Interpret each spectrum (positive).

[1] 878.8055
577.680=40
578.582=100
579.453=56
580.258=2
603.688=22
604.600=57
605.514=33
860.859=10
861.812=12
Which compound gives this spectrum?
Tentative composition C55H106NO6+. The selected precursor is its M+2 isotope peak. RT = 27.9 min

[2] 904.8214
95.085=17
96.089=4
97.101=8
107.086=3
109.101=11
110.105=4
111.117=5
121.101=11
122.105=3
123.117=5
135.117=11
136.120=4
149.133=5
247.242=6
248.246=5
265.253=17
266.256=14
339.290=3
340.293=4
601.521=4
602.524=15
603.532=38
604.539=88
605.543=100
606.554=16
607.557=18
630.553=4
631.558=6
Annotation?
Composition C57H108NO6+; not identified further. The selected precursor is its M+2 isotope peak. RT = 27.9 min

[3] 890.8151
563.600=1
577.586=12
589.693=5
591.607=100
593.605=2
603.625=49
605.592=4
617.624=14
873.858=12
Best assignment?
Tentative composition C56H108NO6+. RT = 28.1 min.
Fragment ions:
  617.624: C42H81O2+
  591.607: C40H79O2+

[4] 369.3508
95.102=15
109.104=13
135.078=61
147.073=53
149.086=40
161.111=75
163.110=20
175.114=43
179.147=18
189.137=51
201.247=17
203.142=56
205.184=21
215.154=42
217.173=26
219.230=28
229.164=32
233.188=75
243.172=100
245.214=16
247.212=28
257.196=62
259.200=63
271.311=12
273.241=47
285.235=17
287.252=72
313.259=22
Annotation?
Composition C27H45+; not identified further. This scan alone may not settle the call. Much of the strong signal is not assigned to this ion. RT = 28.5 min

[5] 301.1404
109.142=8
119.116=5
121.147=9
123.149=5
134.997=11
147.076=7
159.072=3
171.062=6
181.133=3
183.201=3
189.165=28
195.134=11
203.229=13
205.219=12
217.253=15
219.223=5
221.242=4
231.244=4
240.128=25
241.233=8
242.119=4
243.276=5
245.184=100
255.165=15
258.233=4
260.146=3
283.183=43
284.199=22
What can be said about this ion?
Tentative composition C16H22NaO4+. This scan alone may not settle the call. RT = 28.5 min

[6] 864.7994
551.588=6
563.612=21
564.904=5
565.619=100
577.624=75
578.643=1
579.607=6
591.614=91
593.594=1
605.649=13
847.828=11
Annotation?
Composition C54H106NO6+; not identified further. This scan alone may not settle the call. RT = 28.1 min

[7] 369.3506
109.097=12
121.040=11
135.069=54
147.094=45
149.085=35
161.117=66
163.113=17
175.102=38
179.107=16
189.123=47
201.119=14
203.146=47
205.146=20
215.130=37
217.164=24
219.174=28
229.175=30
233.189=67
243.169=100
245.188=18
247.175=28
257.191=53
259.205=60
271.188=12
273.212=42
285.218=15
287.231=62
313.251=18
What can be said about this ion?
Composition C27H45+; not identified further. This scan alone may not settle the call. Much of the strong signal is not assigned to this ion. RT = 28.0 min

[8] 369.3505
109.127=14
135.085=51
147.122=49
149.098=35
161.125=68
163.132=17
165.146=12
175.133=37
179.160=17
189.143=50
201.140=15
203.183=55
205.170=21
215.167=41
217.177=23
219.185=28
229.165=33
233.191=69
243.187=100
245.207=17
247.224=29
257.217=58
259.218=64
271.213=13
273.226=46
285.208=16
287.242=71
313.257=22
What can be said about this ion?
Tentative composition C27H45+. This scan alone may not settle the call. Much of the strong signal is not assigned to this ion. RT = 28.1 min

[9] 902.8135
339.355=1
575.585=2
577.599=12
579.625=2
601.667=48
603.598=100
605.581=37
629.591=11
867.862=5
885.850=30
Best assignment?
Composition C57H108NO6+; not identified further. This scan alone may not settle the call. RT = 28.1 min

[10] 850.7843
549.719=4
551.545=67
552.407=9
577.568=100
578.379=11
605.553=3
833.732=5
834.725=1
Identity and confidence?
Tentative composition C53H104NO6+. RT = 27.9 min

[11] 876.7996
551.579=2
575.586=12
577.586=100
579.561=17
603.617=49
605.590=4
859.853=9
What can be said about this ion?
Composition C55H106NO6+; not identified further. This scan alone may not settle the call. Much of the strong signal is not assigned to this ion. RT = 28.1 min

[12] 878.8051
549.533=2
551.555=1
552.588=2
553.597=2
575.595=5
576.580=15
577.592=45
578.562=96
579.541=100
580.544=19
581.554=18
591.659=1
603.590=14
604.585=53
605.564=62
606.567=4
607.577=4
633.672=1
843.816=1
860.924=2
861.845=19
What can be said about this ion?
Tentative composition C55H106NO6+. The selected precursor is its M+2 isotope peak. RT = 28.1 min

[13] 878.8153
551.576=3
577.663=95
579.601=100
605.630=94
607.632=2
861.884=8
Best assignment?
Tentative composition C55H108NO6+. RT = 28.5 min

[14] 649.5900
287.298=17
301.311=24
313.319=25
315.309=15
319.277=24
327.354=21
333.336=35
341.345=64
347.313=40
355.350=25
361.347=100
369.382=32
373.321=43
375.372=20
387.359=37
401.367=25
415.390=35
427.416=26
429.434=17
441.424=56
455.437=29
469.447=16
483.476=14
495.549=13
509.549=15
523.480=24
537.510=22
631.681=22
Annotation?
Tentative composition C45H77O2+. This scan alone may not settle the call. Much of the strong signal is not assigned to this ion. RT = 28.3 min

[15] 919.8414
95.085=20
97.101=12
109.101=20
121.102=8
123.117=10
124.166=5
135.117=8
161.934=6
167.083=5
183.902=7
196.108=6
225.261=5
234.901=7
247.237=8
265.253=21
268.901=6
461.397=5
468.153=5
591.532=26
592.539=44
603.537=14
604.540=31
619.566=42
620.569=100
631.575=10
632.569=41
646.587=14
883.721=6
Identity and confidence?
Composition C57H111N2O6+; not identified further. Another ion of the same compound would help confirm this. RT = 28.4 min.
Fragment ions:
  619.566: C40H75O4+
  603.537: C39H71O4+
  591.532: C33H71N2O6+
  265.253: C18H33O+
  247.237: C13H31N2O2+
  135.117: C10H15+
  123.117: C9H15+
  121.102: C9H13+
  109.101: C8H13+
  97.101: C7H13+
  95.085: C7H11+

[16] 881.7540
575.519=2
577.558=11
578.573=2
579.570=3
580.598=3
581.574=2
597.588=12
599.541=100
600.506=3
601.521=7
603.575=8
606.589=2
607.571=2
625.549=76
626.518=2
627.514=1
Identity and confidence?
Likely formula C55H102O6 ([M+Na]+, ion C55H102NaO6+). Likely class: Glycerolipids. This scan alone may not settle the call. RT = 28.0 min.
Fragment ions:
  601.521: C39H69O4+
  577.558: C38H73O3+

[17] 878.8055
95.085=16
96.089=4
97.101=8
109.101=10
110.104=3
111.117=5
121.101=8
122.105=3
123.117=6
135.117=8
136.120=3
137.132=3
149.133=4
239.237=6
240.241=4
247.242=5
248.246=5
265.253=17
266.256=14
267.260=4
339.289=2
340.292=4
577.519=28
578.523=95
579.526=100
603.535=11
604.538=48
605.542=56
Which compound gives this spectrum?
Tentative composition C55H106NO6+. The selected precursor is its M+2 isotope peak. RT = 27.9 min

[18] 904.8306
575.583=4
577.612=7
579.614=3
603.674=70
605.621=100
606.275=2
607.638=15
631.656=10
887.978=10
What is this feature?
Tentative composition C57H110NO6+. This scan alone may not settle the call. RT = 28.5 min

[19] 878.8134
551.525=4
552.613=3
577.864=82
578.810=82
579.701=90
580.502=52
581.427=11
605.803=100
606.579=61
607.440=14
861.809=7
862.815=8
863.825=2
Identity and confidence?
Composition C55H108NO6+; not identified further. This scan alone may not settle the call. RT = 28.3 min

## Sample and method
Sample origin: Homo sapiens
Mass spectrometer: LTQ Velos ETD
Sample: clinical group: undiagnosed disease network participant (proband or relative); material: blood plasma; method: LC-MS/MS lipidomics positive mode
Study: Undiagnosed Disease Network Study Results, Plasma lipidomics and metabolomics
